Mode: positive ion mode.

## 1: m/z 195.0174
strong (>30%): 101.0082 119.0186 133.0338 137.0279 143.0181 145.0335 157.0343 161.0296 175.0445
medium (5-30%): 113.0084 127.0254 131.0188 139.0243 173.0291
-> Neutral losses: H2S to 161.0296. No confident formula. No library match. Eluted at 0.2 min.

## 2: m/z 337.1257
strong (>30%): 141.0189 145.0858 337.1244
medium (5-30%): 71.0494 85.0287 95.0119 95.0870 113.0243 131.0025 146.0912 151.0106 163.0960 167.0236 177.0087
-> Low-mass fragments fit 145.0858 C7H13O3+, 95.0119 C5H3O2+, 85.0287 C4H5O2+, 71.0494 C4H7O+. No confident formula. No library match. Eluted at 1.3 min.

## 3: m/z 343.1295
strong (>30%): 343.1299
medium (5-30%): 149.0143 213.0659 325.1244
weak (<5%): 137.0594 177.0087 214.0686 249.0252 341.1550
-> Ion formula probably C13H24N2NaO5S+. (p = 0.81). Eluted at 2.8 min.
Peaks:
- 137.0594 = C8H9O2+
- 149.0143 = C5H6N2NaS+
- 213.0659 = C7H14N2NaO2S+
- 343.1299 = C13H24N2NaO5S+ precursor

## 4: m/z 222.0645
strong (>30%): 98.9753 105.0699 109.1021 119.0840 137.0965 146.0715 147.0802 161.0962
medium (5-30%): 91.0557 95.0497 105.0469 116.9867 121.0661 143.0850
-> Low-mass fragments fit 143.0850 C11H11+. No confident formula. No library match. Eluted at 3.2 min.

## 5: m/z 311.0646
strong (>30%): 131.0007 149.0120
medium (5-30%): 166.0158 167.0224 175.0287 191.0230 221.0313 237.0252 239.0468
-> Likely metal adduct ion. (p = 0.52). Eluted at 4.7 min.

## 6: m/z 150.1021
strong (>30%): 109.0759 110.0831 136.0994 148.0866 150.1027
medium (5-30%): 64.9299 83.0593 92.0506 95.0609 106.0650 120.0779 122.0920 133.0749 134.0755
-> The ion is C8H12N3+. Eluted at 12.1 min.

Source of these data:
Source given for the study: food metagenome
MS platform: maXis
Time: day 6 of fermentation
Extract: methanol
Material: supernatant from fermenting juice
Method: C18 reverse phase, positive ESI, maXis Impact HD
Strain: apple variety Ribston Pippen
Latitude and longitude as deposited: 33.07 N, 116.59 W
Project: GFOP - Food - Plate1-26;28
Keywords: Food, Global FoodOmics, GFOP, Beverage
MassIVE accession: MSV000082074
